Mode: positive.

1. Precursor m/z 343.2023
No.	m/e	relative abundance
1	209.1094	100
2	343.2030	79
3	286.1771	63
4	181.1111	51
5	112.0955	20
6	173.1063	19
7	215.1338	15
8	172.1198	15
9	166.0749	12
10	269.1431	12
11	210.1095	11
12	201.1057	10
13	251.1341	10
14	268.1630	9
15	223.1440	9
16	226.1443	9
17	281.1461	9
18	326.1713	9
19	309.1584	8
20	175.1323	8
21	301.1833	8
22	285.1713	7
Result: Candidate ion formulas, none certain: C20H27N2O3+ (71% of fragment height). Elutes at 2.3 min.

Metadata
Source given for the study: Colostethus panamansis
MS platform: maXis
Extract: ethyl acetate
Medium: R2A broth
Setting: dorsal skin
Data set: 3D molecular cartography of the Panamanian rocket frog Colostethus panamansis (Dendrobatidae)
Keywords: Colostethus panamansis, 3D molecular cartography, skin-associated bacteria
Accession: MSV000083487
